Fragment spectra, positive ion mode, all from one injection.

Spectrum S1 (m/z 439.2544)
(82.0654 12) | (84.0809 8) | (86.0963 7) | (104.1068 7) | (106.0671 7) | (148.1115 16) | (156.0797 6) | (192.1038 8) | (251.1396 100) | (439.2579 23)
Small ions: 104.1068 C5H14NO+, 86.0963 C5H12N+, 84.0809 C5H10N+, 82.0654 C5H8N+.

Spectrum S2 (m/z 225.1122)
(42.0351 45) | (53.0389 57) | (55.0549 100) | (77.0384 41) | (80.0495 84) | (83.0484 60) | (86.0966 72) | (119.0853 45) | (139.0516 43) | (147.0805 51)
Small ions: 119.0853 C9H11+, 86.0966 C5H12N+, 80.0495 C5H6N+, 77.0384 C6H5+, 53.0389 C4H5+.

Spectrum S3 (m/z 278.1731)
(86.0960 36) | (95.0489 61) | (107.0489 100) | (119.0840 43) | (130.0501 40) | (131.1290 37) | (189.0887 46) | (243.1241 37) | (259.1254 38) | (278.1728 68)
Small ions: 131.1290 C5H15N4+, 130.0501 C5H8NO3+, 107.0489 C7H7O+, 95.0489 C6H7O+, 86.0960 C5H12N+.

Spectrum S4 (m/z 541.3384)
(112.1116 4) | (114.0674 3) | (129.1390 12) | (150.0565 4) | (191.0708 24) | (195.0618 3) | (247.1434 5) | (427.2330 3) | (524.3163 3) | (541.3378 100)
Small ions: 129.1390 C7H17N2+, 112.1116 C7H14N+.

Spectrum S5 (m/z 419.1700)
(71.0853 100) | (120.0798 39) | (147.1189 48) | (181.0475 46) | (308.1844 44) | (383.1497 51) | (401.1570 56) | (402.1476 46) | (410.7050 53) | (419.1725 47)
Neutral losses: 2 H2O to 383.1497. Small ions: 71.0853 C5H11+.

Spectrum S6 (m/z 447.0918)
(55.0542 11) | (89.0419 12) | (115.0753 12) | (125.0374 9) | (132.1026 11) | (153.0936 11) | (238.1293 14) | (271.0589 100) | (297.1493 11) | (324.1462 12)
Composition C21H19O11+; not identified further.

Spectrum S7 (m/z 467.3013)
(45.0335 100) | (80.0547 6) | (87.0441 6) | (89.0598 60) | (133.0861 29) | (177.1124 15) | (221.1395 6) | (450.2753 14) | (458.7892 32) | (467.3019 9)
Neutral losses: NH3 to 450.2753. Small ions: 89.0598 C4H9O2+, 87.0441 C4H7O2+, 45.0335 C2H5O+.

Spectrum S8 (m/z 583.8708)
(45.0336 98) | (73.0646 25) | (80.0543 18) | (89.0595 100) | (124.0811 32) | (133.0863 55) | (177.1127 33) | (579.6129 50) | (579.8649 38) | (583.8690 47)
Small ions: 89.0595 C4H9O2+, 73.0646 C4H9O+, 45.0336 C2H5O+.

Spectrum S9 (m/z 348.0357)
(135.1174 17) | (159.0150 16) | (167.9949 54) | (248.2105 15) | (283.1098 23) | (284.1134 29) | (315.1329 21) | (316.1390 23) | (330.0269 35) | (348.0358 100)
Unassigned.

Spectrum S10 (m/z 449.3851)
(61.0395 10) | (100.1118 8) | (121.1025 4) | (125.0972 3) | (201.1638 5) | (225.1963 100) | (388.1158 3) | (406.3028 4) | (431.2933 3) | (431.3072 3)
Best ion formula, uncertain: C26H49N4O2+. Confidence 0.89.
Assigned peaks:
  225.1963 C13H25N2O+
  201.1638 C15H21+
  100.1118 C6H14N+

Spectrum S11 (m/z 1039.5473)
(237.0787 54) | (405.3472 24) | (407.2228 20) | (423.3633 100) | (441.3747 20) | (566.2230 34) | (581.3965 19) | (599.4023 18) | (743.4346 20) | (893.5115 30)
Best ion formula, uncertain: C53H83O20+.

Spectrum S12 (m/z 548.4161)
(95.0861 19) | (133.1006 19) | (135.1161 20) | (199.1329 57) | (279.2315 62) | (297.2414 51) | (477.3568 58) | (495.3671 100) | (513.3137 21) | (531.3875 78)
Unassigned.

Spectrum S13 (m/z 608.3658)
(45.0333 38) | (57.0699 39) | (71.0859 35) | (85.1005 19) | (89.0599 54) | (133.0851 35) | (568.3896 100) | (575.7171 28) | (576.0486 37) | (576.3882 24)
Small ions: 89.0599 C4H9O2+, 71.0859 C5H11+, 57.0699 C4H9+, 45.0333 C2H5O+.

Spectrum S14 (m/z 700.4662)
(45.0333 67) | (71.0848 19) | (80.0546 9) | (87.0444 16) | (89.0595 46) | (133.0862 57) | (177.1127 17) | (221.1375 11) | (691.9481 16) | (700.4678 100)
Small ions: 89.0595 C4H9O2+, 87.0444 C4H7O2+, 45.0333 C2H5O+.

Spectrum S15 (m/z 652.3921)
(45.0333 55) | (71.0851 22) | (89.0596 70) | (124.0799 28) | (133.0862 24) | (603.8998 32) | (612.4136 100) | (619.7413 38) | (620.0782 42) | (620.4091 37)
Small ions: 89.0596 C4H9O2+, 71.0851 C5H11+, 45.0333 C2H5O+.
